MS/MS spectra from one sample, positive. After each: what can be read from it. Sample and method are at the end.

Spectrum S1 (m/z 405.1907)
[119.0856, 32] [C9H11+]
[133.1014, 24] [C10H13+]
[143.0857, 24] [C11H11+]
[157.1011, 33] [C12H13+]
[171.1170, 25] [C13H15+]
[173.0960, 26] [C12H13O+]
[195.1165, 29] [C15H15+]
[253.1243, 25]
[253.1582, 25] [C18H21O+ (C4H8O6 lost)]
[267.1384, 41] [C18H19O2+ (C4H10O5 lost)]
[281.1541, 41] [C19H21O2+ (C3H8O5 lost)]
[285.1495, 23] [C18H21O3+ (C4H8O4 lost)]
[295.1334, 30] [C19H19O3+ (C3H10O4 lost)]
[295.1694, 36] [C20H23O2+ (C2H6O5 lost)]
[299.1640, 24] [C19H23O3+ (C3H6O4 lost)]
[313.1438, 35] [C19H21O4+ (C3H8O3 lost)]
[313.1809, 31] [C20H25O3+ (C2H4O4 lost)]
[323.1645, 34] [C21H23O3+ (CH6O4 lost)]
[327.1595, 30] [C20H23O4+ (C2H6O3 lost)]
[341.1376, 32]
[341.1754, 67] [C21H25O4+ (CH2O2 + H2O lost)]
[345.1707, 29] [C20H25O5+ (C2H4O2 lost)]
[359.1473, 38]
[359.1877, 38]
[369.1701, 69] [C22H25O5+ (2 H2O lost)]
[387.1425, 38]
[387.1838, 80]
[405.1929, 100] [C22H29O7+ precursor]
Annotation: Ion C22H29O7+, likely [M+H]+ of C22H28O7; structure open. Retention 373 s.

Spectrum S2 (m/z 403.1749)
[95.0855, 10] [C7H11+]
[105.0700, 11] [C8H9+]
[107.0855, 11] [C8H11+]
[109.0649, 13] [C7H9O+]
[119.0858, 11] [C9H11+]
[133.1011, 10] [C10H13+]
[145.1014, 10] [C11H13+]
[171.1172, 11] [C13H15+]
[173.0964, 12] [C12H13O+]
[223.1484, 10] [C17H19+ (C5H8O7 lost)]
[225.1276, 11] [C16H17O+ (C6H10O6 lost)]
[227.1070, 10] [C15H15O2+ (C7H12O5 lost)]
[251.1433, 10] [C18H19O+ (C4H8O6 lost)]
[279.1378, 11] [C19H19O2+ (C3H8O5 lost)]
[293.1545, 13] [C20H21O2+ (C2H6O5 lost)]
[297.1487, 17] [C19H21O3+ (C3H6O4 lost)]
[311.1643, 18] [C20H23O3+ (C2H4O4 lost)]
[321.1479, 16] [C21H21O3+ (CH6O4 lost)]
[325.1436, 11] [C20H21O4+ (C2H6O3 lost)]
[339.1589, 25] [C21H23O4+ (CH2O2 + H2O lost)]
[339.1963, 11]
[343.1553, 11] [C20H23O5+ (C2H4O2 lost)]
[357.1697, 31] [C21H25O5+ (CH2O2 lost)]
[367.1534, 11] [C22H23O5+ (2 H2O lost)]
[367.1919, 11]
[385.1627, 33]
[385.2029, 12]
[403.1746, 100] [C22H27O7+ precursor]
Annotation: Composition C22H27O7+; not identified further. A better scan would help confirm this. Retention 380 s.

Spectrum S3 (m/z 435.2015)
[107.0856, 62] [C8H11+]
[109.0648, 61] [C7H9O+]
[119.0855, 69] [C9H11+]
[121.1013, 53] [C9H13+]
[133.1016, 56] [C10H13+]
[135.0806, 69] [C9H11O+]
[147.0801, 55] [C10H11O+]
[149.0963, 53] [C10H13O+]
[157.1014, 60] [C12H13+]
[187.1122, 56] [C13H15O+]
[211.1116, 55] [C15H15O+]
[213.1276, 57] [C15H17O+]
[255.1376, 59] [C17H19O2+ (C6H12O6 lost)]
[283.1335, 61] [C18H19O3+ (C5H12O5 lost)]
[297.1491, 52] [C19H21O3+ (C4H10O5 lost)]
[311.1283, 52]
[311.1645, 57] [C20H23O3+ (C3H8O5 lost)]
[325.1804, 70] [C21H25O3+ (C2H6O5 lost)]
[329.1757, 56] [C20H25O4+ (C3H6O4 lost)]
[343.1882, 56]
[353.1773, 73]
[371.1428, 59]
[371.1877, 100]
[381.1664, 52]
[389.1999, 58]
[399.1848, 75]
[417.1520, 65]
[417.1985, 97]
Annotation: Ion C23H31O8+, likely [M+H]+ of C23H30O8; structure open. Retention 374 s.

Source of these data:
Source given for the study: environmental samples
Instrument: Q Exactive
Sample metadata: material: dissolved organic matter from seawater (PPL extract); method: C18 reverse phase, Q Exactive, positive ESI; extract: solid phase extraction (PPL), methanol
Project: Lab ETNP 2017 and 2018
Tags: DOM, marine metabolomes
MassIVE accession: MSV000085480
